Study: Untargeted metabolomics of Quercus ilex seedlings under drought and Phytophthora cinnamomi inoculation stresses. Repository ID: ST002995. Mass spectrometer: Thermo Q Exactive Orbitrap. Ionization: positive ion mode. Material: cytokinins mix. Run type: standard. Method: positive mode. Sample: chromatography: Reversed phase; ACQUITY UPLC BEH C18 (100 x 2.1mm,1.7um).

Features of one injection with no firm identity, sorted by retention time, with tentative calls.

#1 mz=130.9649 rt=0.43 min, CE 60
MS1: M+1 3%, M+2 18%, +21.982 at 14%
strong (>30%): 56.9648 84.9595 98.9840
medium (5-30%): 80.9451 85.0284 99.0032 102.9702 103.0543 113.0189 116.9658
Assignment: Reads as inorganic or metal-containing ion.

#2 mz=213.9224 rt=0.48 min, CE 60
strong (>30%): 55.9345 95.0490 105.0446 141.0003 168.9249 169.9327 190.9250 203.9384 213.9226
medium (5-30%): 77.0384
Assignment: Neutral losses: CO2 to 169.9327.

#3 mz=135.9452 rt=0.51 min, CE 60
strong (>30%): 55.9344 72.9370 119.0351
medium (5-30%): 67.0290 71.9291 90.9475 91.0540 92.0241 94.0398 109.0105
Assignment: Reads as inorganic or metal-containing ion. A better scan would help confirm this. The spectrum may be mixed.

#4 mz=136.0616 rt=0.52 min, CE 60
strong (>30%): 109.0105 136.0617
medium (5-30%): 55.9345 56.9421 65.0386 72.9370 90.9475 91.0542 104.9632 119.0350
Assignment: The ion is C5H6N5+. A better scan would help confirm this. The spectrum may be mixed.

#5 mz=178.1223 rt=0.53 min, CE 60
strong (>30%): 91.0541 [C7H7+] 119.0490 [C8H7O+] 178.1224 [C11H16NO+ (precursor)]
medium (5-30%): 55.9345 58.0652 [C3H8N+] 59.9302 60.9380 72.9371 118.9672 119.9751
Assignment: Ion C11H16NO+, likely [M+H]+ of C11H15NO; structure open. The spectrum may be mixed.

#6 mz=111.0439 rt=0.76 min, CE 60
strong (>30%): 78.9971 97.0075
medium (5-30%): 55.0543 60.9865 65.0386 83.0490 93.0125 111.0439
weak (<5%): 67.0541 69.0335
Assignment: The ion is C6H7O2+. May be an in-source fragment. The spectrum may be mixed.

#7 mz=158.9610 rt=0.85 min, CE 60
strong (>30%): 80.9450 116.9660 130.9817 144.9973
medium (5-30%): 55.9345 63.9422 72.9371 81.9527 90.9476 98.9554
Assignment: Reads as inorganic or metal-containing ion. The spectrum may be mixed.

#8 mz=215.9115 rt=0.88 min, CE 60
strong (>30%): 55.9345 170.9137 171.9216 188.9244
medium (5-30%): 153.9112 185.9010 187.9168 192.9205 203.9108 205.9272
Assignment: Reads as inorganic or metal-containing ion. The spectrum may be mixed.
